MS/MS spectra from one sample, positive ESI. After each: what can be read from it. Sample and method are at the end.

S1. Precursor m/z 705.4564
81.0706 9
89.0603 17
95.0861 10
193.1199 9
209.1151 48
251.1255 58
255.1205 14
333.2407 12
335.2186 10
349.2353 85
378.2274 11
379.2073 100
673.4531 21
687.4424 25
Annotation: By mass alone: 95.0861 C7H11+, 89.0603 C4H9O2+, 81.0706 C6H9+. Commonly read as 89.0603 (polyethylene glycol unit), though other structures fit. RT 10.5 min.

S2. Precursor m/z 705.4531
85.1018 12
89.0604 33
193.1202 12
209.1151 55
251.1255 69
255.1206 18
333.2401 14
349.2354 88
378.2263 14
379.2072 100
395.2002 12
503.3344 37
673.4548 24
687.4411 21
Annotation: By mass alone: 89.0604 C4H9O2+, 85.1018 C6H13+. Commonly read as 89.0604 (polyethylene glycol unit), though other structures fit. RT 10.5 min.

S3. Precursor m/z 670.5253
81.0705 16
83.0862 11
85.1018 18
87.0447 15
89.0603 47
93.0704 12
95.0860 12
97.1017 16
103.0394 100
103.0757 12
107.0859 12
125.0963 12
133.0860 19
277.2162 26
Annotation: Formula candidates: C38H72NO8+ 0.84. The first would be C38H71NO8 as [M+H]+. If C38H72NO8+: fragments: 277.2162 C18H29O2+, 125.0963 C8H13O+, 107.0859 C8H11+, 103.0757 C5H11O2+, 103.0394 C4H7O3+, 97.1017 C7H13+, 95.0860 C7H11+, 93.0704 C7H9+, 87.0447 C4H7O2+, 85.1018 C6H13+, 83.0862 C6H11+, 81.0705 C6H9+. RT 10.6 min.

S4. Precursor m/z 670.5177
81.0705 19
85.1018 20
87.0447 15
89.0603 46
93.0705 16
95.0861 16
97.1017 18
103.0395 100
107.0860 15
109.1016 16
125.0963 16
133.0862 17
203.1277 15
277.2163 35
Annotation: By mass alone: 109.1016 C8H13+, 107.0860 C8H11+, 103.0395 C4H7O3+, 97.1017 C7H13+, 95.0861 C7H11+, 93.0705 C7H9+, 89.0603 C4H9O2+, 87.0447 C4H7O2+, 85.1018 C6H13+, 81.0705 C6H9+. Commonly read as 89.0603 (polyethylene glycol unit), though other structures fit. RT 10.6 min.

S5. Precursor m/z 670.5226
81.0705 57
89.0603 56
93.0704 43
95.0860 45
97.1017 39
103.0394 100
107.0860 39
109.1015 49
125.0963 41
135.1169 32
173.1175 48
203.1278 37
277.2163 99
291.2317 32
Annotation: By mass alone: 135.1169 C10H15+, 109.1015 C8H13+, 107.0860 C8H11+, 103.0394 C4H7O3+, 97.1017 C7H13+, 95.0860 C7H11+, 93.0704 C7H9+, 89.0603 C4H9O2+, 81.0705 C6H9+. Commonly read as 89.0603 (polyethylene glycol unit), though other structures fit. Formula candidates: C38H72NO8+ 0.30. RT 10.6 min.

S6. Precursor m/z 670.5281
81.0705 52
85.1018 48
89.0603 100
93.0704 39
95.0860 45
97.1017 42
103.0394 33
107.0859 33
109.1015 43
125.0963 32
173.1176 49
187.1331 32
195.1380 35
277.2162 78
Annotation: By mass alone: 109.1015 C8H13+, 107.0859 C8H11+, 103.0394 C4H7O3+, 97.1017 C7H13+, 95.0860 C7H11+, 93.0704 C7H9+, 89.0603 C4H9O2+, 85.1018 C6H13+, 81.0705 C6H9+. Commonly read as 89.0603 (polyethylene glycol unit), though other structures fit. Formula candidates: C38H72NO8+ 0.30. RT 10.6 min.

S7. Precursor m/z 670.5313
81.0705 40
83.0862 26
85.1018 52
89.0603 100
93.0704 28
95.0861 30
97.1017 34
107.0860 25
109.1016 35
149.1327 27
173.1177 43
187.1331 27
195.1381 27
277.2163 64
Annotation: By mass alone: 149.1327 C11H17+, 109.1016 C8H13+, 107.0860 C8H11+, 97.1017 C7H13+, 95.0861 C7H11+, 93.0704 C7H9+, 89.0603 C4H9O2+, 85.1018 C6H13+, 83.0862 C6H11+, 81.0705 C6H9+. Commonly read as 89.0603 (polyethylene glycol unit), though other structures fit. RT 10.6 min.

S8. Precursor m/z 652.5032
81.0706 26 [C6H9+]
83.0862 25 [C6H11+]
87.0447 14 [C4H7O2+]
89.0603 37
93.0705 11 [C7H9+]
95.0861 27 [C7H11+]
97.1017 33 [C7H13+]
103.0395 100 [C4H7O3+]
107.0859 10 [C8H11+]
109.1016 18 [C8H13+]
111.1173 13 [C8H15+]
125.0964 15 [C8H13O+]
133.0862 20
147.0654 10 [C6H11O4+]
Annotation: C34H70NO10+; most likely C34H66O10 as [M+NH4]+. No structure assigned. Confidence 0.84. RT 10.7 min.
Ranked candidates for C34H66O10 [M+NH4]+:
CCCCCCCCC=CCCCCCCCCOCCOCCOCCOCCOCCOCCOCCOCC(=O)O (in silico) 0.21
none of these 0.79

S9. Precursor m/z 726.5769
81.0705 11 [C6H9+]
83.0862 19 [C6H11+]
85.1018 5 [C6H13+]
87.0447 9 [C4H7O2+]
89.0603 100
95.0861 14 [C7H11+]
97.1017 27 [C7H13+]
109.1016 10 [C8H13+]
111.1172 13 [C8H15+]
117.0914 8 [C6H13O2+]
123.1171 5 [C9H15+]
133.0861 61
177.1123 19
307.2266 5 [C19H31O3+]
Annotation: Tentatively CCCCCCCCC=CCCCCCCCCOCCOCCOCCOCCOCCOCCOCCOCCOCCOCCO or a related isomer (C38H76O11, [M+NH4]+). Class: Organooxygen compounds. Confidence 0.61. RT 10.7 min.
Ranked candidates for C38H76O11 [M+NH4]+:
CCCCCCCCC=CCCCCCCCCOCCOCCOCCOCCOCCOCCOCCOCCOCCOCCO 0.61
none of these 0.39

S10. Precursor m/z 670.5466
83.0862 11 [C6H11+]
85.1018 36 [C6H13+]
87.0447 12 [C4H7O2+]
89.0603 100
97.1017 15 [C7H13+]
99.1174 5 [C7H15+]
103.0758 4 [C5H11O2+]
111.1172 9 [C8H15+]
117.0914 18 [C6H13O2+]
133.0861 35
161.1173 4 [C8H17O3+]
177.1124 14
313.3101 8 [C20H41O2+]
357.3368 4 [C22H45O3+]
Annotation: C35H76NO10+; most likely C35H72O10 as [M+NH4]+. No structure assigned. Class: Organooxygen compounds. Confidence 0.95. RT 10.7 min.
Ranked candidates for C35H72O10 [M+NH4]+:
CCCCCCCCCCCCCCCCOCCOCCOCCOCCOCCOCCOCCOCCOCCOC 0.09
CCCCCCCCCCCCCCCCOCCOCCOCCOCCCOCCOCCOCCOCCOCCO (in silico) 0.03
none of these 0.88

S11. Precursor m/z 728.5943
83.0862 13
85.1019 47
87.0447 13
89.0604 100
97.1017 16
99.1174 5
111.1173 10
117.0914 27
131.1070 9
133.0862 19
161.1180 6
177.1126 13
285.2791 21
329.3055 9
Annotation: By mass alone: 161.1180 C8H17O3+, 131.1070 C7H15O2+, 117.0914 C6H13O2+, 111.1173 C8H15+, 99.1174 C7H15+, 97.1017 C7H13+, 89.0604 C4H9O2+, 87.0447 C4H7O2+, 85.1019 C6H13+, 83.0862 C6H11+. Commonly read as 89.0604 (polyethylene glycol unit), though other structures fit. RT 10.7 min.

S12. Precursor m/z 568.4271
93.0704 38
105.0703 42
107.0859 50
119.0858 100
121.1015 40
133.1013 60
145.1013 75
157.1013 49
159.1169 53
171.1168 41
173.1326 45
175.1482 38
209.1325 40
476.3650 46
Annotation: By mass alone: 173.1326 C13H17+, 171.1168 C13H15+, 159.1169 C12H15+, 157.1013 C12H13+, 145.1013 C11H13+, 133.1013 C10H13+, 121.1015 C9H13+, 119.0858 C9H11+, 107.0859 C8H11+, 105.0703 C8H9+, 93.0704 C7H9+. Formula candidates: C38H54N3O+ 0.16. RT 10.8 min.

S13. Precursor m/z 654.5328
81.0705 98 [C6H9+]
83.0861 21 [C6H11+]
93.0704 26 [C7H9+]
95.0861 100 [C7H11+]
97.1017 27 [C7H13+]
107.0860 28 [C8H11+]
109.1016 55 [C8H13+]
121.1015 31 [C9H13+]
123.1171 33 [C9H15+]
135.1170 23 [C10H15+]
137.1326 24 [C10H17+]
147.1169 20 [C11H15+]
243.2108 22 [C18H27+]
293.2475 64 [C19H33O2+]
Annotation: Best ion formula, uncertain: C38H72NO7+. This scan alone may not settle the call. Confidence 0.73. RT 10.8 min.

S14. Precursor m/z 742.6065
81.0705 6 [C6H9+]
83.0862 19 [C6H11+]
85.1018 53 [C6H13+]
87.0447 16 [C4H7O2+]
89.0603 100
97.1017 26 [C7H13+]
99.1175 6 [C7H15+]
103.0394 8 [C4H7O3+]
111.1172 14 [C8H15+]
117.0913 32 [C6H13O2+]
131.1070 6 [C7H15O2+]
133.0862 27
177.1124 14
313.3100 9 [C20H41O2+]
Annotation: C39H84NO11+; most likely C39H80O11 as [M+NH4]+. No structure assigned. Class: Organooxygen compounds. Confidence 0.86. RT 10.9 min.

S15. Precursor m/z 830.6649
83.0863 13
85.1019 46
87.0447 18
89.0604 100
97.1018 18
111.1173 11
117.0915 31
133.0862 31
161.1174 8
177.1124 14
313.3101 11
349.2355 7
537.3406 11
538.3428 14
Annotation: By mass alone: 117.0915 C6H13O2+, 111.1173 C8H15+, 97.1018 C7H13+, 89.0604 C4H9O2+, 87.0447 C4H7O2+, 85.1019 C6H13+, 83.0863 C6H11+. Commonly read as 89.0604 (polyethylene glycol unit), though other structures fit. RT 10.9 min.

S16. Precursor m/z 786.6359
81.0705 7 [C6H9+]
83.0862 17 [C6H11+]
85.1018 47 [C6H13+]
87.0447 16 [C4H7O2+]
89.0603 100
95.0861 7 [C7H11+]
97.1017 21 [C7H13+]
99.1175 6 [C7H15+]
111.1172 12 [C8H15+]
117.0914 28 [C6H13O2+]
133.0862 26
177.1125 13
313.3098 13 [C20H41O2+]
357.3365 6 [C22H45O3+]
Annotation: Tentatively CCCCCCCCCCCCCCOCC(C)OCC(C)OCC(C)OCC(C)OCC(C)OCCOCCOCCOCCOCCOCCO or a related isomer (C41H84O12, [M+NH4]+). Class: Organooxygen compounds. Confidence 0.51. RT 11.0 min.
Ranked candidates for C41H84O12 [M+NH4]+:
CCCCCCCCCCCCCCOCC(C)OCC(C)OCC(C)OCC(C)OCC(C)OCCOCCOCCOCCOCCOCCO 0.12
none of these 0.88

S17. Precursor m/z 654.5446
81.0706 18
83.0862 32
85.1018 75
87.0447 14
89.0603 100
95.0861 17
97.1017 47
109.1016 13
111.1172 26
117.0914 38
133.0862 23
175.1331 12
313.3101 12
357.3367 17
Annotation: By mass alone: 117.0914 C6H13O2+, 111.1172 C8H15+, 109.1016 C8H13+, 97.1017 C7H13+, 95.0861 C7H11+, 89.0603 C4H9O2+, 87.0447 C4H7O2+, 85.1018 C6H13+, 83.0862 C6H11+, 81.0706 C6H9+. Commonly read as 89.0603 (polyethylene glycol unit), though other structures fit. RT 11.0 min.

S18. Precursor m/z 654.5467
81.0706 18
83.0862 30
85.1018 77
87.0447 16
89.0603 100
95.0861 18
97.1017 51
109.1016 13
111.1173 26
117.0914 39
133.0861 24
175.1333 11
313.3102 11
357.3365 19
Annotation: By mass alone: 117.0914 C6H13O2+, 111.1173 C8H15+, 109.1016 C8H13+, 97.1017 C7H13+, 95.0861 C7H11+, 89.0603 C4H9O2+, 87.0447 C4H7O2+, 85.1018 C6H13+, 83.0862 C6H11+, 81.0706 C6H9+. Commonly read as 89.0603 (polyethylene glycol unit), though other structures fit. RT 11.0 min.

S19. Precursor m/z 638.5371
81.0706 98 [C6H9+]
93.0705 23 [C7H9+]
95.0861 100 [C7H11+]
107.0860 28 [C8H11+]
109.1016 62 [C8H13+]
121.1016 25 [C9H13+]
123.1172 39 [C9H15+]
125.0964 22 [C8H13O+]
135.1170 24 [C10H15+]
137.1327 26 [C10H17+]
243.2109 22 [C18H27+]
293.2476 71 [C19H33O2+]
403.3576 30 [C27H47O2+]
489.3948 22
Annotation: C38H72NO6+; most likely C38H68O6 as [M+NH4]+. No structure assigned. Confidence 0.79. RT 11.0 min.

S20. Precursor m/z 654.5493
81.0705 12 [C6H9+]
83.0862 28 [C6H11+]
85.1018 71 [C6H13+]
87.0447 14 [C4H7O2+]
89.0603 100
95.0861 12 [C7H11+]
97.1017 48 [C7H13+]
99.1174 10 [C7H15+]
111.1173 24 [C8H15+]
117.0914 37 [C6H13O2+]
133.0862 25
269.2840 11 [C18H37O+]
313.3101 13 [C20H41O2+]
357.3365 21 [C22H45O3+]
Annotation: Tentatively CCCCCCCCCCCCCCCOCC(C)OCC(C)OCC(C)OCC(C)OCCOCCOCCOCCO or a related isomer (C35H72O9, [M+NH4]+). Class: Organooxygen compounds. This scan alone may not settle the call. Confidence 0.50. RT 11.0 min.

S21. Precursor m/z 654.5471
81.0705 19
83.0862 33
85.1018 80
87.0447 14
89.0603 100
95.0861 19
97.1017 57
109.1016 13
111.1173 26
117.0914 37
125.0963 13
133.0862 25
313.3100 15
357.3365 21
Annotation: By mass alone: 117.0914 C6H13O2+, 111.1173 C8H15+, 109.1016 C8H13+, 97.1017 C7H13+, 95.0861 C7H11+, 89.0603 C4H9O2+, 87.0447 C4H7O2+, 85.1018 C6H13+, 83.0862 C6H11+, 81.0705 C6H9+. Commonly read as 89.0603 (polyethylene glycol unit), though other structures fit. RT 11.0 min.

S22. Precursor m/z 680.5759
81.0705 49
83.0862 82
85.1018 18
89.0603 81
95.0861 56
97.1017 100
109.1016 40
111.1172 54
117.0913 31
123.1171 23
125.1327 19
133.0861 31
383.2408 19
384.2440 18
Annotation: By mass alone: 125.1327 C9H17+, 123.1171 C9H15+, 117.0913 C6H13O2+, 111.1172 C8H15+, 109.1016 C8H13+, 97.1017 C7H13+, 95.0861 C7H11+, 89.0603 C4H9O2+, 85.1018 C6H13+, 83.0862 C6H11+, 81.0705 C6H9+. Commonly read as 89.0603 (polyethylene glycol unit), though other structures fit. RT 11.0 min.

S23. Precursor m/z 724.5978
81.0706 40 [C6H9+]
83.0862 70 [C6H11+]
87.0447 18 [C4H7O2+]
89.0603 100
95.0861 50 [C7H11+]
97.1018 96 [C7H13+]
109.1016 30 [C8H13+]
111.1173 51 [C8H15+]
117.0914 30 [C6H13O2+]
123.1172 19 [C9H15+]
125.1328 18 [C9H17+]
133.0862 29
177.1126 20
339.3257 18 [C22H43O2+]
Annotation: Best ion formula, uncertain: C39H82NO10+. Confidence 0.56. RT 11.1 min.
Ranked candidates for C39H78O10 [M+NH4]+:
CCCCCCCCC=CCCCCCCCCOCCOCCOCCOCCOCCOCCOCCOCCOCCOC(C)C (in silico) 0.07
C=CCOCCOCCOCCOCCOCCOCCOCCOCCOCCOCCCCCCCCCCCCCCCCCC 0.06
none of these 0.87

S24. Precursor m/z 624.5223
81.0705 56 [C6H9+]
93.0704 34 [C7H9+]
95.0861 54 [C7H11+]
107.0860 26 [C8H11+]
109.1016 48 [C8H13+]
121.1015 33 [C9H13+]
133.1013 24 [C10H13+]
135.1170 29 [C10H15+]
149.1326 35 [C11H17+]
173.1177 42 [C9H17O3+]
187.1331 22 [C10H19O3+]
195.1381 31 [C12H19O2+]
277.2163 100 [C18H29O2+]
309.2424 47 [C19H33O3+]
Annotation: C37H70NO6+; most likely C37H66O6 as [M+NH4]+. No structure assigned. Confidence 0.81. RT 11.1 min.

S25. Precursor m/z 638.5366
81.0705 100 [C6H9+]
93.0704 26 [C7H9+]
95.0861 100 [C7H11+]
97.1017 26 [C7H13+]
107.0860 29 [C8H11+]
109.1016 53 [C8H13+]
121.1015 29 [C9H13+]
123.1171 34 [C9H15+]
125.0963 23 [C8H13O+]
135.1170 24 [C10H15+]
137.1326 24 [C10H17+]
293.2476 70 [C19H33O2+]
403.3573 24 [C27H47O2+]
585.4879 24 [C38H65O4+ (2 H2O + NH3 lost)]
Annotation: C38H72NO6+; most likely C38H68O6 as [M+NH4]+. No structure assigned. Confidence 0.79. RT 11.1 min.

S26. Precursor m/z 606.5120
81.0705 95 [C6H9+]
93.0704 50 [C7H9+]
95.0861 100 [C7H11+]
97.1017 34 [C7H13+]
105.0704 34 [C8H9+]
107.0860 44 [C8H11+]
109.1016 62 [C8H13+]
119.0859 39 [C9H11+]
121.1015 45 [C9H13+]
133.1013 37 [C10H13+]
135.1170 37 [C10H15+]
403.3573 44 [C27H47O2+]
489.3945 34 [C31H53O4+]
571.4727 89 [C37H63O4+ (H2O + NH3 lost)]
Annotation: C37H68NO5+; most likely C37H64O5 as [M+NH4]+. No structure assigned. Confidence 0.71. RT 11.1 min.

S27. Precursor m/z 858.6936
83.0862 21 [C6H11+]
85.1018 60 [C6H13+]
87.0447 17 [C4H7O2+]
89.0603 100
97.1017 29 [C7H13+]
99.1174 9 [C7H15+]
103.0758 9 [C5H11O2+]
111.1172 16 [C8H15+]
117.0913 39 [C6H13O2+]
131.1068 7 [C7H15O2+]
133.0861 23
175.1331 8 [C9H19O3+]
177.1122 11
329.3047 9 [C20H41O3+]
Annotation: C45H96NO13+; most likely C45H92O13 as [M+NH4]+. No structure assigned. Class: Organooxygen compounds. Confidence 0.84. RT 11.2 min.

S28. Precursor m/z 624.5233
81.0705 53 [C6H9+]
83.0861 43 [C6H11+]
85.1018 38 [C6H13+]
89.0603 29
95.0860 48 [C7H11+]
97.1017 52 [C7H13+]
109.1015 80 [C8H13+]
121.1014 29 [C9H13+]
155.1067 49 [C9H15O2+]
173.1174 100 [C9H17O3+]
187.1329 54 [C10H19O3+]
245.2263 35 [C18H29+]
263.2368 35 [C18H31O+]
277.2162 67 [C18H29O2+]
Annotation: C37H70NO6+; most likely C37H66O6 as [M+NH4]+. No structure assigned. This scan alone may not settle the call. Confidence 0.71. RT 11.2 min.

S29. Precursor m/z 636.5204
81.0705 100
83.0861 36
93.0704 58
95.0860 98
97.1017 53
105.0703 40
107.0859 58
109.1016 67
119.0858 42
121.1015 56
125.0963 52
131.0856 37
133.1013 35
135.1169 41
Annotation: Formula candidates: C38H70NO6+ 0.86. The first would be C38H66O6 as [M+NH4]+. If C38H70NO6+: peaks explained: 135.1169 C10H15+, 133.1013 C10H13+, 131.0856 C10H11+, 125.0963 C8H13O+, 121.1015 C9H13+, 119.0858 C9H11+, 109.1016 C8H13+, 107.0859 C8H11+, 105.0703 C8H9+, 97.1017 C7H13+, 95.0860 C7H11+, 93.0704 C7H9+, 83.0861 C6H11+, 81.0705 C6H9+. RT 11.2 min.

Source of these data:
Sample origin: Mus musculus
Instrument: Q Exactive
Preparation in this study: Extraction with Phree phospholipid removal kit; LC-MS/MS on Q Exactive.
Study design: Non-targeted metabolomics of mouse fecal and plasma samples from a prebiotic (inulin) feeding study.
Material: feces
Treatment: inulin prebiotic
Extract: Phree phospholipid removal kit
Dataset: Plasma and Fecal Samples
Keywords: metabolomics, plasma
